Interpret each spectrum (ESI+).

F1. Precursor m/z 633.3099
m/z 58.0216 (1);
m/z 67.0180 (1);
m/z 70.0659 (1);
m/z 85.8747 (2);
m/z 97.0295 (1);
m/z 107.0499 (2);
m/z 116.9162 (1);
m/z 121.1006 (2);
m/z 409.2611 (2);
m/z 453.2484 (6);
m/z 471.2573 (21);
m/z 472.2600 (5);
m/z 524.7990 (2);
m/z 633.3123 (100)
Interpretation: Ion formula probably C28H50NaO14+. It comes off at 14.0 min.

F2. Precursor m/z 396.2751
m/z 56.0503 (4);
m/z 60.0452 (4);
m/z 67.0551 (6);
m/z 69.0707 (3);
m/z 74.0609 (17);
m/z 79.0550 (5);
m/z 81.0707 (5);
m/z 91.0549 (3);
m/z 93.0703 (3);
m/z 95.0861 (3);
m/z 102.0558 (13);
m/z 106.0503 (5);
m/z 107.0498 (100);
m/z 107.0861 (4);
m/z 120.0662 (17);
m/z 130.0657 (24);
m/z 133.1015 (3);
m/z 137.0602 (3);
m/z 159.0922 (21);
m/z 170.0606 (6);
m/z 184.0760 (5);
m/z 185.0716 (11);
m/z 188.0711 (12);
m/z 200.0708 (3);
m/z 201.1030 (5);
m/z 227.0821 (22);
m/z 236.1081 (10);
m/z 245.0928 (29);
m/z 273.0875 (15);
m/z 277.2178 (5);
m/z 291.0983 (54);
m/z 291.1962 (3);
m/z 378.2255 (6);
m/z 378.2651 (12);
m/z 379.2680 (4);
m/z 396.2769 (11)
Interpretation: Likely formula C22H37NO5 ([M+H]+, ion C22H38NO5+). Confidence 0.83. It comes off at 14.0 min.
Peak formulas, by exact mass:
- 60.0452 C2H6NO+
- 67.0551 C5H7+
- 74.0609 C3H8NO+
- 79.0550 C6H7+
- 81.0707 C6H9+
- 102.0558 C4H8NO2+
- 106.0503 C3H8NO3+
- 107.0498 C7H7O+
- 120.0662 C4H10NO3+
- 130.0657 C9H8N+
- 170.0606 C11H8NO+
- 184.0760 C12H10NO+
- 188.0711 C11H10NO2+
- 277.2178 C18H29O2+
- 378.2651 C22H36NO4+
- 396.2769 C22H38NO5+ (precursor)

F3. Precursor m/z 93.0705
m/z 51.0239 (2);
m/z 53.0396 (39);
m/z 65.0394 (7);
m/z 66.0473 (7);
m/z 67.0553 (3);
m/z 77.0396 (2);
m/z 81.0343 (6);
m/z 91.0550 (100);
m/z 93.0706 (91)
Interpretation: By mass alone: 91.0550 C7H7+. Commonly read as 91.0550 (benzyl or tropylium), though other structures fit. It comes off at 14.0 min.

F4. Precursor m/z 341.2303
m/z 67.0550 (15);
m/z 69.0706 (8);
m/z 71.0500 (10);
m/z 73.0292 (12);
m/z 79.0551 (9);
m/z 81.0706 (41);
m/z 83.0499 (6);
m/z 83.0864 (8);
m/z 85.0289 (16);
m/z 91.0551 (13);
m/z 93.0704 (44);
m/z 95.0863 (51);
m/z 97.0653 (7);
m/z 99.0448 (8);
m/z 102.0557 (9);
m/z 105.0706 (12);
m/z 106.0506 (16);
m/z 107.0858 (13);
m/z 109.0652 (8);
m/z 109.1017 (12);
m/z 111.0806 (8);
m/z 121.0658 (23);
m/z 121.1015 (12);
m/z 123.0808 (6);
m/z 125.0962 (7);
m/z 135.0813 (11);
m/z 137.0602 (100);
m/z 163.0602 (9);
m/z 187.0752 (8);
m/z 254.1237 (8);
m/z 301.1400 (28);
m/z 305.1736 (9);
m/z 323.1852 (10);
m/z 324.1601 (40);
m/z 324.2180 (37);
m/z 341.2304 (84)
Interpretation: Ion formula probably C17H34NaO5+. Confidence 0.59. It comes off at 14.0 min.
Peak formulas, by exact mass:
- 67.0550 C5H7+
- 69.0706 C5H9+
- 71.0500 C4H7O+
- 73.0292 C3H5O2+
- 79.0551 C6H7+
- 81.0706 C6H9+
- 83.0499 C5H7O+
- 83.0864 C6H11+
- 85.0289 C4H5O2+
- 91.0551 C7H7+
- 93.0704 C7H9+
- 95.0863 C7H11+
- 97.0653 C6H9O+
- 99.0448 C5H7O2+
- 105.0706 C8H9+
- 107.0858 C8H11+
- 109.0652 C7H9O+
- 109.1017 C8H13+
- 111.0806 C7H11O+
- 121.0658 C8H9O+
- 121.1015 C9H13+
- 123.0808 C8H11O+
- 125.0962 C8H13O+
- 135.0813 C9H11O+
- 137.0602 C8H9O2+
- 163.0602 C6H11O5+
- 341.2304 C17H34NaO5+ (precursor)

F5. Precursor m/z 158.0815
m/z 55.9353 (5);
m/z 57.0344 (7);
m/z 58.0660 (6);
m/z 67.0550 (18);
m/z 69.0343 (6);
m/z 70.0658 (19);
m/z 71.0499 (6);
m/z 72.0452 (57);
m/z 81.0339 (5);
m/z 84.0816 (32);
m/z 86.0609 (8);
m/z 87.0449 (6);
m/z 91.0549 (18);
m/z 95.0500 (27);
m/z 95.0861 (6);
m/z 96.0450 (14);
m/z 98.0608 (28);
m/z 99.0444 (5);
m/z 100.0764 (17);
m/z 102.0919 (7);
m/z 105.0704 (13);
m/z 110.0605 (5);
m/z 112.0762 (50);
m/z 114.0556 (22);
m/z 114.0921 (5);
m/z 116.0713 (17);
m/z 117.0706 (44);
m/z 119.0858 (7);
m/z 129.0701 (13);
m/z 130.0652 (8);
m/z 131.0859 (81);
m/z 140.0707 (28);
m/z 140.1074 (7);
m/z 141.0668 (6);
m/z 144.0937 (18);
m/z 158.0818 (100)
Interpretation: Likely formula C7H11NO3 ([M+H]+, ion C7H12NO3+). Confidence 0.75. It comes off at 14.0 min.
Peak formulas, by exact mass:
- 57.0344 C3H5O+
- 58.0660 C3H8N+
- 67.0550 C5H7+
- 69.0343 C4H5O+
- 70.0658 C4H8N+
- 71.0499 C4H7O+
- 72.0452 C3H6NO+
- 81.0339 C5H5O+
- 84.0816 C5H10N+
- 86.0609 C4H8NO+
- 87.0449 C4H7O2+
- 95.0500 C6H7O+
- 96.0450 C5H6NO+
- 98.0608 C5H8NO+
- 99.0444 C5H7O2+
- 100.0764 C5H10NO+
- 102.0919 C5H12NO+
- 110.0605 C6H8NO+
- 112.0762 C6H10NO+
- 114.0556 C5H8NO2+
- 114.0921 C6H12NO+
- 116.0713 C5H10NO2+
- 140.0707 C7H10NO2+
- 158.0818 C7H12NO3+ (precursor)

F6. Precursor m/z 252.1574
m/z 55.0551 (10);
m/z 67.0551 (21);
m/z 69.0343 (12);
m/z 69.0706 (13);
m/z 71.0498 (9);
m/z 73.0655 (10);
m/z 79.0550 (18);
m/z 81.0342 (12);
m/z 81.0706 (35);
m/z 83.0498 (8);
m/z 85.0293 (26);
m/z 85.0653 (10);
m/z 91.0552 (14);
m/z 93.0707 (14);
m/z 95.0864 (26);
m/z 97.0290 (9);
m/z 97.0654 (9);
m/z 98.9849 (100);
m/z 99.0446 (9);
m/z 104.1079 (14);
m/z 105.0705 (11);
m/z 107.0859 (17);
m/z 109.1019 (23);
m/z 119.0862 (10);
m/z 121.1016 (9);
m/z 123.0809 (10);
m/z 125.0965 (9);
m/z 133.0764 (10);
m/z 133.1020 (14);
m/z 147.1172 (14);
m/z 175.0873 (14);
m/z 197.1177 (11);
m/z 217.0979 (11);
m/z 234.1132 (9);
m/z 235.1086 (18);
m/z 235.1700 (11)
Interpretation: Ion formula probably C14H22NO3+. Confidence 0.72. It comes off at 14.0 min.
Peak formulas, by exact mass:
- 55.0551 C4H7+
- 67.0551 C5H7+
- 69.0343 C4H5O+
- 69.0706 C5H9+
- 71.0498 C4H7O+
- 73.0655 C4H9O+
- 79.0550 C6H7+
- 81.0342 C5H5O+
- 81.0706 C6H9+
- 83.0498 C5H7O+
- 85.0293 C4H5O2+
- 85.0653 C5H9O+
- 91.0552 C7H7+
- 93.0707 C7H9+
- 95.0864 C7H11+
- 97.0290 C5H5O2+
- 97.0654 C6H9O+
- 99.0446 C5H7O2+
- 104.1079 C5H14NO+
- 105.0705 C8H9+
- 107.0859 C8H11+
- 109.1019 C8H13+
- 119.0862 C9H11+
- 121.1016 C9H13+
- 123.0809 C8H11O+
- 125.0965 C8H13O+
- 133.1020 C10H13+
- 147.1172 C11H15+
- 197.1177 C11H17O3+

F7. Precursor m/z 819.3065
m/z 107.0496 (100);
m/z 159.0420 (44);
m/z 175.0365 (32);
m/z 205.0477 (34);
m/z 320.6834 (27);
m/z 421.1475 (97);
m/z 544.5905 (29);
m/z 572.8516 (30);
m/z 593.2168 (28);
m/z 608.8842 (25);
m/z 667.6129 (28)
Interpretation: Ion formula probably C38H52NaO18+. Another ion of the same compound would help confirm this. It comes off at 14.0 min.

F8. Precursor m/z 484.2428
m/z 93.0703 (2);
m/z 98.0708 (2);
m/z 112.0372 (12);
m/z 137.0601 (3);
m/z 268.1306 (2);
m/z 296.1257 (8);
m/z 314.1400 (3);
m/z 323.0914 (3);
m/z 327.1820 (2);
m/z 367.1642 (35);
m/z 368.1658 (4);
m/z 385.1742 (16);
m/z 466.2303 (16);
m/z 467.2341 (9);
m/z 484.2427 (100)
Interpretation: Ion formula probably C24H35N3NaO6+. Confidence 0.53. It comes off at 14.0 min.
Peak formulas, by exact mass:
- 93.0703 C7H9+
- 98.0708 C4H8N3+
- 112.0372 C3H7NNaO2+
- 137.0601 C8H9O2+
- 268.1306 C12H18N3O4+
- 296.1257 C13H18N3O5+
- 314.1400 C18H20NO4+
- 323.0914 C17H16NaO5+
- 327.1820 C17H27O6+
- 367.1642 C19H24N2NaO4+
- 484.2427 C24H35N3NaO6+ (precursor)

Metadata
Sample origin: Cyrtopodium glutiniferum
Acquired on: Q Exactive Plus
Preparation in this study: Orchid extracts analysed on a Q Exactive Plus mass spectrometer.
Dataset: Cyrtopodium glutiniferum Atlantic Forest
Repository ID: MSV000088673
